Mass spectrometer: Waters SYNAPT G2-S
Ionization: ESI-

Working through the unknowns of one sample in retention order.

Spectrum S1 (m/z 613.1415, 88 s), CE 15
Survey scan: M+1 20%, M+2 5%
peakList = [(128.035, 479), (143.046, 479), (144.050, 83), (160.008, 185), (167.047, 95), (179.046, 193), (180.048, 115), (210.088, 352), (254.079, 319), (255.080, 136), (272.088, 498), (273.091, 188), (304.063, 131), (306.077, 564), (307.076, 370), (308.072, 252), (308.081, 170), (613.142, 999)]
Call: Unknown.

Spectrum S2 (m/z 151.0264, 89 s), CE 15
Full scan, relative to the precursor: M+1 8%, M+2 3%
peakList = [(80.024, 56), (108.021, 884, "C4H2N3O- (HNCO lost)"), (145.889, 39), (151.026, 999, "C5H3N4O2- (precursor)")]
Call: Ion C5H3N4O2-, likely [M-H]- of C5H4N4O2; structure open. (p = 0.89).
Structure candidates for C5H4N4O2 [M-H]-, most likely first: Oxypurinol, O=c1nc2[nH][nH]cc-2c(=O)[nH]1 (0.32); none of these (0.68)

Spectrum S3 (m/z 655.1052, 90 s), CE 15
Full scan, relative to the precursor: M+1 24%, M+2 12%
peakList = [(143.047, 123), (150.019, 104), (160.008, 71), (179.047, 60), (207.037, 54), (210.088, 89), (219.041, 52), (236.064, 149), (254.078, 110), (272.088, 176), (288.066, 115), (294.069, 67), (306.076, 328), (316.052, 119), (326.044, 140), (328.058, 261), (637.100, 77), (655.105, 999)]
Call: Neutral losses: H2O to 637.100.

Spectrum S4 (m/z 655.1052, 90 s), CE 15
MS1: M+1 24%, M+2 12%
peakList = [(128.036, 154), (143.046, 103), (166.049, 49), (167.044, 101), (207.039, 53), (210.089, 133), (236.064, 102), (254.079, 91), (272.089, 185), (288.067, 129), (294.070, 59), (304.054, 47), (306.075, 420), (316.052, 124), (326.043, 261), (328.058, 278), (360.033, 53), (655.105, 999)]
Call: Unknown.

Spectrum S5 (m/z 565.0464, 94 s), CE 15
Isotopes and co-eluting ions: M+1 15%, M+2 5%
peakList = [(78.960, 115, "O3P-"), (96.970, 136, "H2O4P-"), (138.980, 107, "C2H4O5P-"), (158.927, 336), (176.937, 48), (241.007, 51), (272.957, 160), (280.023, 105, "C8H11NO8P-"), (306.079, 70), (320.980, 88), (321.981, 46, "C5H9NO13P-"), (323.028, 999), (324.022, 44), (324.032, 98), (324.793, 41), (384.981, 230), (565.047, 601, "C15H23N2O17P2- (precursor)")]
Call: Likely Uridine diphosphate glucose, O=c1nc(O)ccn1C1OC(COP(=O)(O)OP(=O)(O)OC2OC(CO)C(O)C(O)C2O)C(O)C1O or a close isomer (C15H24N2O17P2, [M-H]-). (p = 0.85).
Structure candidates for C15H24N2O17P2 [M-H]-, most likely first: Uridine diphosphate glucose, O=c1nc(O)ccn1C1OC(COP(=O)(O)OP(=O)(O)OC2OC(CO)C(O)C(O)C2O)C(O)C1O (0.85); none of these (0.15)

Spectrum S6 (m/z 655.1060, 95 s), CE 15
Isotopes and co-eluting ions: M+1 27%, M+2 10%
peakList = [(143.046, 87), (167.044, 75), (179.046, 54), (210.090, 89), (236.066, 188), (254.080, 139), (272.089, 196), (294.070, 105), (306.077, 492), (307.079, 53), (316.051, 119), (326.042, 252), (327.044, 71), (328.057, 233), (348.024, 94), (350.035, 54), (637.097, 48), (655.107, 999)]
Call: Not annotated.

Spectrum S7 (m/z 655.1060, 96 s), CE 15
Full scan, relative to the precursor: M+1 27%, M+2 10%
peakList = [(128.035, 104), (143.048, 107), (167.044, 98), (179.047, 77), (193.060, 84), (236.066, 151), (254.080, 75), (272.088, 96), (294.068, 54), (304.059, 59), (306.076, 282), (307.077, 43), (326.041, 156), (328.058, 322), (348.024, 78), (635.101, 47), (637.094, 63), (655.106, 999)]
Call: Neutral losses: HF to 635.101.

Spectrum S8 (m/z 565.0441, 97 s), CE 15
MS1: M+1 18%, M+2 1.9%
peakList = [(78.959, 78, "O3P-"), (96.969, 218, "H2O4P-"), (158.925, 146), (211.002, 165, "C5H8O7P-"), (241.012, 72), (241.020, 44), (272.955, 85), (280.022, 56, "C8H11NO8P-"), (305.016, 86), (320.977, 228), (323.027, 999), (324.031, 162), (384.981, 142), (402.991, 72), (547.032, 40), (565.044, 784, "C15H23N2O17P2- (precursor)")]
Call: Likely Uridine diphosphate glucose, O=c1nc(O)ccn1C1OC(COP(=O)(O)OP(=O)(O)OC2OC(CO)C(O)C(O)C2O)C(O)C1O or a close isomer (C15H24N2O17P2, [M-H]-). (p = 0.85).
Structure candidates for C15H24N2O17P2 [M-H]-, most likely first: Uridine diphosphate glucose, O=c1nc(O)ccn1C1OC(COP(=O)(O)OP(=O)(O)OC2OC(CO)C(O)C(O)C2O)C(O)C1O (0.85); none of these (0.15)

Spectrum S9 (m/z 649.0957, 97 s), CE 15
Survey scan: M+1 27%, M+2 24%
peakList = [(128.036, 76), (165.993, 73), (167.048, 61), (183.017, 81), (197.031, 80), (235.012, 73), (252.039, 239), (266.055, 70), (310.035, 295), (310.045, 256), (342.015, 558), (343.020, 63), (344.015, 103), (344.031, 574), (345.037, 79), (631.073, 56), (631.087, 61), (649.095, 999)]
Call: Neutral losses: H2O to 631.087.

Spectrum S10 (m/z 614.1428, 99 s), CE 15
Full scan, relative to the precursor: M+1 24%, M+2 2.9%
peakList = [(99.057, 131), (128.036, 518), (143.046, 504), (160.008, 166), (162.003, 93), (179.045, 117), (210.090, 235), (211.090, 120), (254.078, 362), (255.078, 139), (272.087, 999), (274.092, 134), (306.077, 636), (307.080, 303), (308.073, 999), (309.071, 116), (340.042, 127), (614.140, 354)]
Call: No annotation.

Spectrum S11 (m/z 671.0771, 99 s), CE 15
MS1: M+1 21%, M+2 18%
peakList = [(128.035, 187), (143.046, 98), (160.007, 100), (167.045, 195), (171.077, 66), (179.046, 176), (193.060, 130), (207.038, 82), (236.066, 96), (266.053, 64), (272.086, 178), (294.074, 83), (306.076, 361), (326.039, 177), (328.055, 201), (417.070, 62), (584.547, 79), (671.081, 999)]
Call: Unassigned.

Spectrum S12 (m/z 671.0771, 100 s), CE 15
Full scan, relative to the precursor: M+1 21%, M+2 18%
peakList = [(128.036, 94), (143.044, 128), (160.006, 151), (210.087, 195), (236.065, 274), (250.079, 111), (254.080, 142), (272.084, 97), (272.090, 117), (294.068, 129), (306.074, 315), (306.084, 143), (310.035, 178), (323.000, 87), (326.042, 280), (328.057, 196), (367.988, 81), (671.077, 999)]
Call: No annotation.

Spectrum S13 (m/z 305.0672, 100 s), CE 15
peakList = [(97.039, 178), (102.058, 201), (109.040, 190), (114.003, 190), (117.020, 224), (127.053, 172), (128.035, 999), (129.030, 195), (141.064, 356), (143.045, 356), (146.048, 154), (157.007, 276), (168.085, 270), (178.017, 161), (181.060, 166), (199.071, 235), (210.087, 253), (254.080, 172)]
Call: Reads as multiply charged ion. This ion alone may not settle the call. (p = 0.90)

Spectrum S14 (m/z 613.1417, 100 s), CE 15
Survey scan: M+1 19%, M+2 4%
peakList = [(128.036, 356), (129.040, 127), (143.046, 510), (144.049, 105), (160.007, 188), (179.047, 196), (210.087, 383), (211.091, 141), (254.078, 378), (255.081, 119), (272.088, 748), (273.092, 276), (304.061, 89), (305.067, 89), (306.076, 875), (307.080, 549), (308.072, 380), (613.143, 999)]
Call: Unassigned.

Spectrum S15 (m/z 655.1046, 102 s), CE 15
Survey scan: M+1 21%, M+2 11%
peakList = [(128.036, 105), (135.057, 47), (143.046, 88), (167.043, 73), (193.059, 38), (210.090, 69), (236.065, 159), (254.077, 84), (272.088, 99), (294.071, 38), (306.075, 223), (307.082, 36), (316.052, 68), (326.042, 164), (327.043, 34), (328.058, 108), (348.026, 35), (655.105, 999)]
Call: Unknown.

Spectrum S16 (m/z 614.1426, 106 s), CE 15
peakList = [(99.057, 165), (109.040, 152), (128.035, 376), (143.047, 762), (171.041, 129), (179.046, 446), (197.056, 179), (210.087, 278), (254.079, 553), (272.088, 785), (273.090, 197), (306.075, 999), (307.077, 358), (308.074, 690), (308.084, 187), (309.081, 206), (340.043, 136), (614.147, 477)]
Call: Unassigned.

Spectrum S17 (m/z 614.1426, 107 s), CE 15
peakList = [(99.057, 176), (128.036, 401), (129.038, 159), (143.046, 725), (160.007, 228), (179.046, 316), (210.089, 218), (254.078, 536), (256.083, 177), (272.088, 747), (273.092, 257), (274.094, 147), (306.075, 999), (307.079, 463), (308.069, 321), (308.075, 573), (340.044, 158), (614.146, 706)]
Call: Unknown.

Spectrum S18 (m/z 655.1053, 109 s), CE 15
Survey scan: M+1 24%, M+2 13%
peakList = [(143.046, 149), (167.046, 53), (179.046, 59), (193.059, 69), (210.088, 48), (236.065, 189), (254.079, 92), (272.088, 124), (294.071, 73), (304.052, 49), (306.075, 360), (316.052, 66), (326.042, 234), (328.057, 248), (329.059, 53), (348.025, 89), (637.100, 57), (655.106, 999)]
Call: Neutral losses: H2O to 637.100.

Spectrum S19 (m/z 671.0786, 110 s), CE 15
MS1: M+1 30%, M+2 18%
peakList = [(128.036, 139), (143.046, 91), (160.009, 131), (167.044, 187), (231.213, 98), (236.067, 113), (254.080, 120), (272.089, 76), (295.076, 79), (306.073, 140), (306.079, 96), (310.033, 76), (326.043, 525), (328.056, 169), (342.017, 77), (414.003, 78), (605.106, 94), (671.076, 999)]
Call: Unknown.

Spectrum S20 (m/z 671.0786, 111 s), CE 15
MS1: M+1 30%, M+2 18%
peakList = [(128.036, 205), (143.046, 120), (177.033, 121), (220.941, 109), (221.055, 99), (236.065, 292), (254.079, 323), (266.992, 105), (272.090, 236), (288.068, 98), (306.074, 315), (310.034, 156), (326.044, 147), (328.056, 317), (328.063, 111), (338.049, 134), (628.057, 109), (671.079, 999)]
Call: No confident match or formula.

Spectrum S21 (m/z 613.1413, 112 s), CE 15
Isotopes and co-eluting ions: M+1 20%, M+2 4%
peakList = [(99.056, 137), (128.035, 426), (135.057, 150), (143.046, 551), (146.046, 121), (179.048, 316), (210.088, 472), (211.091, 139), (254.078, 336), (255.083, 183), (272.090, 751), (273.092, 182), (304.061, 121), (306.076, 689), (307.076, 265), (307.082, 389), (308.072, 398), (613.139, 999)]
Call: Formula candidates: C20H30N4O16P- (100% of fragment height); C27H25N4O13- (94% of fragment height).

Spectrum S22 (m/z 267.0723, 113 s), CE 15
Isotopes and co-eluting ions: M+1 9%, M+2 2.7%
peakList = [(80.027, 160, "C5H4O-•"), (87.991, 112), (92.026, 331, "C4H2N3- (C6H9NO5 lost)"), (108.021, 999, "C4H2N3O- (C6H9NO4 lost)"), (109.028, 107, "C4H3N3O-•"), (124.003, 310), (125.873, 144), (135.030, 924), (135.035, 899), (137.183, 118), (186.940, 91), (189.056, 150, "C9H7N3O2-•"), (267.074, 251, "C10H11N4O5- (precursor)")]
Call: [M-H]- of C10H12N4O5; a weak lead is Inosine, O=c1nc[nH]c2c1ncn2C1OC(CO)C(O)C1O or something close to it. (p = 0.63).
Structure candidates for C10H12N4O5 [M-H]-, most likely first: Inosine, O=c1nc[nH]c2c1ncn2C1OC(CO)C(O)C1O (0.44); Allopurinol riboside, OCC1OC(n2ncc3c(O)ncnc32)C(O)C1O (0.23); 2-(6-hydroxypurin-9-yl)oxane-3,4,5-triol, Oc1ncnc2c1ncn2C1OCC(O)C(O)C1O (0.05); O=c1ncn(C2OC(CO)C(O)C2O)c2nc[nH]c12 (0.04); none of these (0.24)

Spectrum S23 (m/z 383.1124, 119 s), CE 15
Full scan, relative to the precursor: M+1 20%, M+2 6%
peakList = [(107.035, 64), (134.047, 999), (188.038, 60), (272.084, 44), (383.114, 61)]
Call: Likely S-adenosylhomocysteine, Nc1ncnc2c1ncn2C1OC(CSCCC(N)C(=O)O)C(O)C1O (C14H20N6O5S, [M-H]-). Likely class: 5'-deoxyribonucleosides. (p = 0.70).
Structure candidates for C14H20N6O5S [M-H]-, most likely first: S-adenosylhomocysteine, Nc1ncnc2c1ncn2C1OC(CSCCC(N)C(=O)O)C(O)C1O (0.70); none of these (0.30)

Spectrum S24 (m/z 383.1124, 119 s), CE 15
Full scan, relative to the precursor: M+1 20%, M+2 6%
peakList = [(92.023, 68), (107.037, 100, "C4H3N4-"), (134.047, 999), (135.050, 67), (383.113, 46, "C14H19N6O5S- (precursor)")]
Call: Likely S-adenosylhomocysteine, Nc1ncnc2c1ncn2C1OC(CSCCC(N)C(=O)O)C(O)C1O (C14H20N6O5S, [M-H]-). (p = 0.72).
Structure candidates for C14H20N6O5S [M-H]-, most likely first: S-adenosylhomocysteine, Nc1ncnc2c1ncn2C1OC(CSCCC(N)C(=O)O)C(O)C1O (0.72); none of these (0.28)

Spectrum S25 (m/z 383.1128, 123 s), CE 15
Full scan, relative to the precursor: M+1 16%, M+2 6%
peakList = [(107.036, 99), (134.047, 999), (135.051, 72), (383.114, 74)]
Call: Likely S-adenosylhomocysteine, Nc1ncnc2c1ncn2C1OC(CSCCC(N)C(=O)O)C(O)C1O (C14H20N6O5S, [M-H]-). (p = 0.73).
Structure candidates for C14H20N6O5S [M-H]-, most likely first: S-adenosylhomocysteine, Nc1ncnc2c1ncn2C1OC(CSCCC(N)C(=O)O)C(O)C1O (0.73); none of these (0.27)
